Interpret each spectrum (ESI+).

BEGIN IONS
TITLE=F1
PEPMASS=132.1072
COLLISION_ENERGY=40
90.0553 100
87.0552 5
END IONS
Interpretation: Formula: undetermined. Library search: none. The spectrum may be mixed. Retention 8.9 min.

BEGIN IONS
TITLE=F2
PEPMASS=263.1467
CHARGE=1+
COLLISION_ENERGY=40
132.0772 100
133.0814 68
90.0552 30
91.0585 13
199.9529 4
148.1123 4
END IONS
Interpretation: Ion formula probably C8H19N6O4+. Likely class: Carboxylic acids and derivatives. (p = 0.86). Retention 8.9 min.
Annotated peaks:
90.0552 = C3H8NO2+
132.0772 = C4H10N3O2+

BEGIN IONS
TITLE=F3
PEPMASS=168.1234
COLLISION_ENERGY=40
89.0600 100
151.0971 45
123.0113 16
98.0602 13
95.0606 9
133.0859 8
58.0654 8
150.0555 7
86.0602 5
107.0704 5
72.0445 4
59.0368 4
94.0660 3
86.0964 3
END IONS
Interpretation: [M+NH4]+ of C6H14O4; a weak lead is Triethylene glycol, OCCOCCOCCO or something close to it. Likely class: Organooxygen compounds. (p = 0.52). Retention 8.9 min.
Structure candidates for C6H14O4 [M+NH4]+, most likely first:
Triethylene glycol, OCCOCCOCCO (0.49)
none of these (0.51)
Annotated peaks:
89.0600 = C4H9O2+ (C2H9NO2 lost)
107.0704 = C4H11O3+ (C2H7NO lost)
133.0859 = C6H13O3+ (H2O + NH3 lost)
151.0971 = C6H15O4+ (NH3 lost)

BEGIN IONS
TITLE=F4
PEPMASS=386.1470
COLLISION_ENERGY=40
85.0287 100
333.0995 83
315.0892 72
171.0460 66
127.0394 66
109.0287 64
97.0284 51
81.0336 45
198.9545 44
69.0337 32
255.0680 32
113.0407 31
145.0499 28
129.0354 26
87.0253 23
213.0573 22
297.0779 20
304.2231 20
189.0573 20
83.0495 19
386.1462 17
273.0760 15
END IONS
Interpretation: By mass alone: 145.0499 C6H9O4+, 127.0394 C6H7O3+, 109.0287 C6H5O2+, 97.0284 C5H5O2+, 85.0287 C4H5O2+, 83.0495 C5H7O+, 81.0336 C5H5O+, 69.0337 C4H5O+. Formula: undetermined. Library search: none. Retention 8.9 min.

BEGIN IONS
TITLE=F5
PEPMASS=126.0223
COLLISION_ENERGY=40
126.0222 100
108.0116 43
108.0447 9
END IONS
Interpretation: [M+H]+ of C2H7NO3S; probably Taurine, NCCS(=O)(=O)O or a near isomer. Likely class: Organic sulfonic acids and derivatives. (p = 0.81). Retention 8.9 min.
Structure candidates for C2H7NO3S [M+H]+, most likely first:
Taurine, NCCS(=O)(=O)O (0.45)
none of these (0.55)
Annotated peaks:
108.0116 = C2H6NO2S+ (H2O lost)
126.0222 = precursor

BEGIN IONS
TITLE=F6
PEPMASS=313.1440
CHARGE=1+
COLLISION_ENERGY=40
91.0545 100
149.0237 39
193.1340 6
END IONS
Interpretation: [M+H]+ of C19H20O4; probably Benzyl butyl phthalate, CCCCOC(=O)c1ccccc1C(=O)OCc1ccccc1 or a near isomer. Likely class: Benzene and substituted derivatives. (p = 0.86). Retention 8.9 min.
Structure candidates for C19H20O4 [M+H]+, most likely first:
Benzyl butyl phthalate, CCCCOC(=O)c1ccccc1C(=O)OCc1ccccc1 (0.86)
none of these (0.14)
Annotated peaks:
91.0545 = C7H7+
149.0237 = C8H5O3+

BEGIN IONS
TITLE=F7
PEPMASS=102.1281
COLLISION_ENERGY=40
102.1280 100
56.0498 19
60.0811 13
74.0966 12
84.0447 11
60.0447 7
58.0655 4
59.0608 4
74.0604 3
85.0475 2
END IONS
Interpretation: Ion formula C6H16N+; adduct and structure open. Retention 8.9 min.

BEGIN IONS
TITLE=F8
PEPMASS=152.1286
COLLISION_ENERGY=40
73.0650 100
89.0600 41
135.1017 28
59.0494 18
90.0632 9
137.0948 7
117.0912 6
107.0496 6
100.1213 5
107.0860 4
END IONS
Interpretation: [M+NH4]+ of C6H14O3; a weak lead is 2-(2-Ethoxyethoxy)ethanol, CCOCCOCCO or something close to it. Likely class: Organooxygen compounds. (p = 0.52). Retention 8.9 min.
Structure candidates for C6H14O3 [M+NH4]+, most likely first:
2-(2-Ethoxyethoxy)ethanol, CCOCCOCCO (0.48)
none of these (0.52)
Annotated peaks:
59.0494 = C3H7O+ (C3H11NO2 lost)
73.0650 = C4H9O+ (C2H9NO2 lost)
89.0600 = C4H9O2+ (C2H9NO lost)
117.0912 = C6H13O2+ (H2O + NH3 lost)
135.1017 = C6H15O3+ (NH3 lost)

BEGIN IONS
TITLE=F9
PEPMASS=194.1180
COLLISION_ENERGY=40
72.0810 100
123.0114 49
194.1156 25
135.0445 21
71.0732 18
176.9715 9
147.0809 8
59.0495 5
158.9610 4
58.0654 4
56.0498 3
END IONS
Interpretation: By mass alone: 72.0810 C4H10N+, 59.0495 C3H7O+. Formula: undetermined. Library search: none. The spectrum may be mixed. Retention 8.9 min.

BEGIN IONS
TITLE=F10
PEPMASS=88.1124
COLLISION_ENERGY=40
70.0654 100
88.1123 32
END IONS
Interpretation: Ion formula probably C5H14N+. The spectrum may be mixed. Retention 8.9 min.

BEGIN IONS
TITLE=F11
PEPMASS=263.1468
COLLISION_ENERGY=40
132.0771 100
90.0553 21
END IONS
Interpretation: [2M+H]+ of C4H9N3O2; best candidate, uncertain: Creatine, CN(CC(=O)O)C(=N)N. Likely class: Carboxylic acids and derivatives. Another ion of the same compound would help confirm this. (p = 0.53). Retention 9.0 min.
Annotated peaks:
90.0553 = C3H8NO2+
132.0771 = C4H10N3O2+

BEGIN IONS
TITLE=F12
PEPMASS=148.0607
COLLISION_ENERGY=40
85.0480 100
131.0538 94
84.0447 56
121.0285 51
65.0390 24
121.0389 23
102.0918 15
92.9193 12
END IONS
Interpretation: Ion formula C5H10NO4+; adduct and structure open. Much of the strong signal is not assigned to this ion. The spectrum may be mixed. Retention 9.0 min.

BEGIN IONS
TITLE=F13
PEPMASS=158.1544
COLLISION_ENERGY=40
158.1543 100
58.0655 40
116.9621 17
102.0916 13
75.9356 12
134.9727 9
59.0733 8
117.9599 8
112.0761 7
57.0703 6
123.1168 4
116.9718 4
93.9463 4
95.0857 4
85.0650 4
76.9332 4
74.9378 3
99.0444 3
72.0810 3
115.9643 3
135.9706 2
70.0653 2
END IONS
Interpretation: Ion formula probably C9H20NO+. (p = 0.59). Retention 9.0 min.
Annotated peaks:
57.0703 = C4H9+
58.0655 = C3H8N+
70.0653 = C4H8N+ (C5H12O lost)
72.0810 = C4H10N+ (C5H10O lost)
85.0650 = C5H9O+ (C4H11N lost)
95.0857 = C7H11+ (C2H9NO lost)
102.0916 = C5H12NO+ (C4H8 lost)
123.1168 = C9H15+ (H2O + NH3 lost)
158.1543 = precursor

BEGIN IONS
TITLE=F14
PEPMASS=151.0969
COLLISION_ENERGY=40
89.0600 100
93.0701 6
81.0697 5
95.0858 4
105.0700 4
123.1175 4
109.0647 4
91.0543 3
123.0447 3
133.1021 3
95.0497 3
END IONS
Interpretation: [M+H]+ of C6H14O4; a weak lead is Triethylene glycol, OCCOCCOCCO or something close to it. Likely class: Organooxygen compounds. (p = 0.52). Retention 9.0 min.
Structure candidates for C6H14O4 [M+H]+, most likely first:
Triethylene glycol, OCCOCCOCCO (0.45)
none of these (0.55)
Annotated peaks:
89.0600 = C4H9O2+ (C2H6O2 lost)

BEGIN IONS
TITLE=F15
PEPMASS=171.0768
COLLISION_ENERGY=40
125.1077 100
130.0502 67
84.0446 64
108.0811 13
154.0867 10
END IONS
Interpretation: Ion formula probably C7H11N2O3+. (p = 0.51) The spectrum may be mixed. Retention 9.0 min.
Structure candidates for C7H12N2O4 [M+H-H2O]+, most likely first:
Aceglutamide, CC(=O)NC(CCC(N)=O)C(=O)O (0.29)
none of these (0.71)
Annotated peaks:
84.0446 = C4H6NO+ (C3H5NO2 lost)
130.0502 = C5H8NO3+ (C2H3N lost)

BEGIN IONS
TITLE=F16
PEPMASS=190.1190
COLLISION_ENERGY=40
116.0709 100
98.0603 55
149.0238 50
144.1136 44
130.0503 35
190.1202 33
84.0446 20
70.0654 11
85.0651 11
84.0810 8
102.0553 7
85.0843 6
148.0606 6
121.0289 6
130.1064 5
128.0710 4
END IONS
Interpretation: Likely formula C7H15N3O3 ([M+H]+, ion C7H16N3O3+). (p = 0.86) The spectrum may be mixed. Retention 9.0 min.
Annotated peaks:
70.0654 = C4H8N+
84.0446 = C4H6NO+
84.0810 = C5H10N+
85.0651 = C5H9O+
98.0603 = C5H8NO+ (C2H8N2O2 lost)
102.0553 = C4H8NO2+ (C3H8N2O lost)
116.0709 = C5H10NO2+ (C2H6N2O lost)
130.0503 = C5H8NO3+ (C2H8N2 lost)
144.1136 = C6H14N3O+ (CH2O2 lost)
190.1202 = precursor

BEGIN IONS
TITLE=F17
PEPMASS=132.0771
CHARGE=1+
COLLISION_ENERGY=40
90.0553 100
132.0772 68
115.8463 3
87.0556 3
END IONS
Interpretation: [M+H]+ of C4H9N3O2; best candidate, uncertain: Creatine, CN(CC(=O)O)C(=N)N. Likely class: Carboxylic acids and derivatives. (p = 0.57). Retention 9.0 min.
Structure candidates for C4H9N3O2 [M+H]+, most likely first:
Creatine, CN(CC(=O)O)C(=N)N (0.57)
none of these (0.43)
Annotated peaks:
90.0553 = C3H8NO2+ (CH2N2 lost)
132.0772 = precursor

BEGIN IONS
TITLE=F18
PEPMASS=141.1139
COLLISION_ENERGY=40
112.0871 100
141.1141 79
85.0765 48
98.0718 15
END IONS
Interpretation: [M+H]+ of C6H12N4; probably Methenamine, C1N2CN3CN1CN(C2)C3 or a near isomer. (p = 0.80). Retention 9.0 min.
Structure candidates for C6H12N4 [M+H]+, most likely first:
Methenamine, C1N2CN3CN1CN(C2)C3 (0.40)
1,2,3,4,5,6,7,8-octahydropyrazino[2,3-b]pyrazine, C1CNC2=C(N1)NCCN2 (0.04)
none of these (0.56)
Annotated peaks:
85.0765 = C4H9N2+ (C2H4N2 lost)
98.0718 = C4H8N3+ (C2H5N lost)
112.0871 = C5H10N3+ (CH3N lost)
141.1141 = precursor

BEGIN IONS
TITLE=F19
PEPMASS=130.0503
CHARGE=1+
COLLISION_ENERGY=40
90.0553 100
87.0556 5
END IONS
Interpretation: Likely formula C5H7NO3 ([M+H]+, ion C5H8NO3+). (p = 0.71). Retention 9.0 min.

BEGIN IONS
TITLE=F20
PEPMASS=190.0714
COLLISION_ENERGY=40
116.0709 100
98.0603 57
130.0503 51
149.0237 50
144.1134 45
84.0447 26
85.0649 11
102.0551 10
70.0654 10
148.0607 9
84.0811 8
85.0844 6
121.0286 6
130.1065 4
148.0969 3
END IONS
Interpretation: Likely formula C7H11NO5 ([M+H]+, ion C7H12NO5+). This scan alone may not settle the call. (p = 0.92) The spectrum may be mixed. Retention 9.0 min.
Annotated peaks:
70.0654 = C4H8N+
84.0447 = C4H6NO+
84.0811 = C5H10N+
85.0649 = C5H9O+
98.0603 = C5H8NO+ (C2H4O4 lost)
102.0551 = C4H8NO2+ (C3H4O3 lost)
116.0709 = C5H10NO2+ (C2H2O3 lost)
130.0503 = C5H8NO3+ (C2H4O2 lost)
148.0607 = C5H10NO4+ (C2H2O lost)

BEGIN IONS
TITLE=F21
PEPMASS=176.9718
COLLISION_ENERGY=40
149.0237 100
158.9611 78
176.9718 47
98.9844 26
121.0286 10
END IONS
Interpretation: Ion formula probably CH7O6P2+. The call may need more than this one scan. The spectrum may be mixed. Retention 9.0 min.

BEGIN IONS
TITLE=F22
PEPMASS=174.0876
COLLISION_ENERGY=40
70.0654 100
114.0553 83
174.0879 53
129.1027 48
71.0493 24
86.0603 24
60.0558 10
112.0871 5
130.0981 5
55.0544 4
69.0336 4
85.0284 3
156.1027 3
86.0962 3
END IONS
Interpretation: [M+H]+ of C6H11N3O3; best candidate, uncertain: 2-oxoarginine, N=C(N)NCCCC(=O)C(=O)O. Likely class: Carboxylic acids and derivatives. (p = 0.67). Retention 9.0 min.
Structure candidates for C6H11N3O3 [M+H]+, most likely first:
2-oxoarginine, N=C(N)NCCCC(=O)C(=O)O (0.67)
none of these (0.33)
Annotated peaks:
70.0654 = C4H8N+
71.0493 = C4H7O+
86.0603 = C4H8NO+ (C2H4N2O2 lost)
112.0871 = C5H10N3+ (CH2O3 lost)
114.0553 = C5H8NO2+ (CH4N2O lost)
130.0981 = C5H12N3O+ (CO2 lost)
174.0879 = precursor

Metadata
Instrument: Thermo Q Exactive HF-X Orbitrap
Run type: pooled QC
Method: positive ion data-dependent MS/MS
Run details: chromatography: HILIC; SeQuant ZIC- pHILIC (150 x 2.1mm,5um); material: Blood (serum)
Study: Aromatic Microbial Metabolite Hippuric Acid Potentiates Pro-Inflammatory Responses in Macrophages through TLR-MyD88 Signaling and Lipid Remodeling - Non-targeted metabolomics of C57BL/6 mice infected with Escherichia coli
